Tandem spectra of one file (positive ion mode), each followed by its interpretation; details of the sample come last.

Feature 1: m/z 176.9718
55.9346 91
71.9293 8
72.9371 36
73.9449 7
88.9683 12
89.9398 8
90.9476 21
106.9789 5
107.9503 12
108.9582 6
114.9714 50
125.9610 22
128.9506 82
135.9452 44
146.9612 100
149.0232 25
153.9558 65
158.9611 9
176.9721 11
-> Likely inorganic or metal-containing ion. RT 1.6 min.

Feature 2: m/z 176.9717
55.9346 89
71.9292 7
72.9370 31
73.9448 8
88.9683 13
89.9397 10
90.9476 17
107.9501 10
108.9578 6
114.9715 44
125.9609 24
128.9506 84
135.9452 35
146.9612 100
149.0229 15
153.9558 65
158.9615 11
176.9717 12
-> Likely inorganic or metal-containing ion. RT 1.7 min.

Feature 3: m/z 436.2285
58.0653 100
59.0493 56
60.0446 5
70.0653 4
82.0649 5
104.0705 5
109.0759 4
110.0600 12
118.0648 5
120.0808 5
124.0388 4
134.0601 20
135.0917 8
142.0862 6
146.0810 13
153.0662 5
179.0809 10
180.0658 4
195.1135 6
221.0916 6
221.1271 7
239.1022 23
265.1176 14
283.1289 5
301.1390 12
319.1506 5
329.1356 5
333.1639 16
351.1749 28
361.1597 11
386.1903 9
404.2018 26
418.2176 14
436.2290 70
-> Precursor loses H2O to 418.2176, CH4O to 404.2018. Low-mass fragments fit 153.0662 C7H9N2O2+, 146.0810 C6H12NO3+, 142.0862 C7H12NO2+, 135.0917 C8H11N2+, 118.0648 C8H8N+, 110.0600 C6H8NO+, 82.0649 C5H8N+, 60.0446 C2H6NO+, 59.0493 C3H7O+, 58.0653 C3H8N+. Formula candidates: C18H34N3O9+, score 0.43. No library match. RT 1.8 min.

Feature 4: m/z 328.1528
60.0810 5 C3H10N+
70.0652 16 C4H8N+
71.0491 4 C4H7O+
86.0599 6 C4H8NO+
86.0963 28 C5H12N+
124.9998 22 C2H6O4P+
132.0804 4 C9H10N+
184.0733 100 C5H15NO4P+
231.1337 6
310.1289 5
328.1489 4 C12H27NO7P+ (precursor)
-> C12H27NO7P+; most likely C12H26NO7P as [M+H]+. No structure assigned. Class: Glycerophospholipids. A better scan would help confirm this. RT 1.8 min.

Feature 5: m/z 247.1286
55.0545 6 C4H7+
72.0807 100 C4H10N+ valine immonium
84.0443 66 C4H6NO+
118.0861 63 C5H12NO2+
130.0499 12 C5H8NO3+
156.1019 7 C8H14NO2+
184.0968 21 C9H14NO3+
230.1020 14 C10H16NO5+
247.1284 30 C10H19N2O5+ (precursor)
-> [M+H]+ of C10H18N2O5, probably gamma-glutamylvaline, CC(C)C(NC(=O)CCC(N)C(=O)O)C(=O)O. RT 1.6 min.
Possible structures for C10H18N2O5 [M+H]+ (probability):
  gamma-glutamylvaline, CC(C)C(NC(=O)CCC(N)C(=O)O)C(=O)O: 0.71
  2-amino-5-[[(1S)-1-carboxybutyl]amino]-5-oxopentanoic acid, CCCC(NC(=O)CCC(N)C(=O)O)C(=O)O: 0.04
  none of these: 0.25

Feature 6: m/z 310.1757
70.0651 100 C4H8N+
98.0600 12 C5H8NO+
116.0703 14 C5H10NO2+
121.0284 4 C7H5O2+
126.0549 8 C6H8NO2+
195.1129 8 C10H15N2O2+
213.1233 53 C10H17N2O3+
274.0917 6
310.1757 42 C15H24N3O4+ (precursor)
-> [M+H]+ of C15H23N3O4; probably Pro-Pro-Pro, O=C(O)C1CCCN1C(=O)C1CCCN1C(=O)C1CCCN1 or a near isomer. Class: Polypeptides. RT 1.7 min.
Possible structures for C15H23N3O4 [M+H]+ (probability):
  Pro-Pro-Pro, O=C(O)C1CCCN1C(=O)C1CCCN1C(=O)C1CCCN1: 0.79
  none of these: 0.21

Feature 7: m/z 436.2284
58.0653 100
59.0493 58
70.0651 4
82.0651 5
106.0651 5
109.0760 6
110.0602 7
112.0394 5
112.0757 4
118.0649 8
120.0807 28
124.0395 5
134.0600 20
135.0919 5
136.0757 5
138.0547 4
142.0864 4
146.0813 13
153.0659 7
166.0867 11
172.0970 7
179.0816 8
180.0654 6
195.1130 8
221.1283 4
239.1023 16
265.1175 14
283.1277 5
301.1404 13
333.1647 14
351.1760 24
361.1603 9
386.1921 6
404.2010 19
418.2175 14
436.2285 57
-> Precursor loses H2O to 418.2175, CH4O to 404.2010. Low-mass fragments fit 172.0970 C8H14NO3+, 166.0867 C9H12NO2+, 153.0659 C7H9N2O2+, 146.0813 C6H12NO3+, 120.0807 C8H10N+, 118.0649 C8H8N+, 110.0602 C6H8NO+, 109.0760 C6H9N2+, 106.0651 C7H8N+, 82.0651 C5H8N+, 59.0493 C3H7O+, 58.0653 C3H8N+. Formula candidates: C18H34N3O9+, score 0.41. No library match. RT 1.7 min.

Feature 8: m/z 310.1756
70.0651 100 C4H8N+
98.0600 14 C5H8NO+
116.0705 16 C5H10NO2+
126.0549 11 C6H8NO2+
195.1125 8 C10H15N2O2+
213.1232 43 C10H17N2O3+
310.1758 33 C15H24N3O4+ (precursor)
-> [M+H]+ of C15H23N3O4; probably Pro-Pro-Pro, O=C(O)C1CCCN1C(=O)C1CCCN1C(=O)C1CCCN1 or a near isomer. Class: Polypeptides. RT 1.6 min.
Possible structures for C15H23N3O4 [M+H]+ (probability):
  Pro-Pro-Pro, O=C(O)C1CCCN1C(=O)C1CCCN1C(=O)C1CCCN1: 0.79
  none of these: 0.21

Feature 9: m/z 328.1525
60.0808 5 C3H10N+
70.0651 21 C4H8N+
71.0491 6 C4H7O+
86.0600 5 C4H8NO+
86.0963 28 C5H12N+
120.0808 8 C8H10N+
124.9996 18 C2H6O4P+
145.0858 5 C7H13O3+
184.0732 100 C5H15NO4P+
231.1337 9
328.1493 6 C12H27NO7P+ (precursor)
-> C12H27NO7P+; most likely C12H26NO7P as [M+H]+. No structure assigned. Class: Glycerophospholipids. A better scan would help confirm this. RT 1.7 min.

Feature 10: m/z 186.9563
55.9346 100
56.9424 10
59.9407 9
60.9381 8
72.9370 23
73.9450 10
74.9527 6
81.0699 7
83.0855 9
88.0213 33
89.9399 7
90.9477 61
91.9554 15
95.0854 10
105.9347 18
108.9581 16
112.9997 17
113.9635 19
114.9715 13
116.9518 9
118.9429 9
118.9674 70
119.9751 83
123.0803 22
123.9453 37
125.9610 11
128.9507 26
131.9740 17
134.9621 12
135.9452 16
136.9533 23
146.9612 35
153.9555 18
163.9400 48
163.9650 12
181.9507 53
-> Likely inorganic or metal-containing ion. RT 1.8 min.

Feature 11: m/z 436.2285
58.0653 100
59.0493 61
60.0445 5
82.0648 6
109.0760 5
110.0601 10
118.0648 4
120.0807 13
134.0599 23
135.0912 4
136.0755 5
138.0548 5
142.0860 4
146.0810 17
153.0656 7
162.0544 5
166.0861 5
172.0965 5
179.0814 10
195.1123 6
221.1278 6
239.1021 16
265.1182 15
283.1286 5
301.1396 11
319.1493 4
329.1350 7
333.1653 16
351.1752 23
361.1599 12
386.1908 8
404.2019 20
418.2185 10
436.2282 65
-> Precursor loses CH4O to 404.2019. Low-mass fragments fit 172.0965 C8H14NO3+, 153.0656 C7H9N2O2+, 146.0810 C6H12NO3+, 136.0755 C8H10NO+, 120.0807 C8H10N+, 110.0601 C6H8NO+, 109.0760 C6H9N2+, 82.0648 C5H8N+, 60.0445 C2H6NO+, 59.0493 C3H7O+, 58.0653 C3H8N+. Formula candidates: C18H34N3O9+, score 0.46. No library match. RT 1.7 min.

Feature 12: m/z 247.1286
55.0545 8 C4H7+
72.0807 100 C4H10N+ valine immonium
84.0443 67 C4H6NO+
86.0962 9 C5H12N+
118.0862 55 C5H12NO2+
130.0498 13 C5H8NO3+
143.1177 5 C7H15N2O+
156.1023 5 C8H14NO2+
184.0970 19 C9H14NO3+
230.1014 12 C10H16NO5+
247.1285 22 C10H19N2O5+ (precursor)
-> [M+H]+ of C10H18N2O5, probably gamma-glutamylvaline, CC(C)C(NC(=O)CCC(N)C(=O)O)C(=O)O. Class: Carboxylic acids and derivatives. RT 1.7 min.
Possible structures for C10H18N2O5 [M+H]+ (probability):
  gamma-glutamylvaline, CC(C)C(NC(=O)CCC(N)C(=O)O)C(=O)O: 0.71
  2-amino-5-[[(1S)-1-carboxybutyl]amino]-5-oxopentanoic acid, CCCC(NC(=O)CCC(N)C(=O)O)C(=O)O: 0.04
  none of these: 0.25

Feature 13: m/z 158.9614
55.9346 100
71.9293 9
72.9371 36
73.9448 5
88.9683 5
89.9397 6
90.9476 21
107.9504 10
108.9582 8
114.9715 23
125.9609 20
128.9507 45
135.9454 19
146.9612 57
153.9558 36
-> Likely inorganic or metal-containing ion. RT 1.8 min.

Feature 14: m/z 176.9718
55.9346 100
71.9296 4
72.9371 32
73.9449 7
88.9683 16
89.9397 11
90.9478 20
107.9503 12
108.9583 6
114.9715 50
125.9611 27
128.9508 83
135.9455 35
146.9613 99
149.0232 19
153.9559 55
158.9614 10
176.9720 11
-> Likely inorganic or metal-containing ion. RT 1.8 min.

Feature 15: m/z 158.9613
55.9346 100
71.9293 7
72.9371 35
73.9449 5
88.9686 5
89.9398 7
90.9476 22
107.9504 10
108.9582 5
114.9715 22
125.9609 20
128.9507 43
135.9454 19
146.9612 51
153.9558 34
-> Likely inorganic or metal-containing ion. RT 1.6 min.

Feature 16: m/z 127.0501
53.0388 1 C4H5+
54.0340 2 C3H4N+
56.0497 4 C3H6N+
81.0335 2
81.0448 1 C4H5N2+
81.0700 4
82.0287 4 C4H4NO+
82.0652 1
84.0444 10 C4H6NO+
84.0807 15
109.0282 3
109.0396 8 C5H5N2O+
109.0469 1
110.0236 29 C5H4NO2+
127.0501 100 C5H7N2O2+ (precursor)
-> [M+H]+ of C5H6N2O2, probably Thymine, Cc1cnc(O)nc1O. Class: Diazines. RT 1.6 min.
Possible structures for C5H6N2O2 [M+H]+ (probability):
  Thymine, Cc1cnc(O)nc1O: 0.88
  none of these: 0.12

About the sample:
Organism or sample type: Mus musculus
Acquired on: Q Exactive
This injection: material: cecum; genotype: Baat knockout; extract: 70% methanol
Dataset: BAAT knockout mouse metabolome
MassIVE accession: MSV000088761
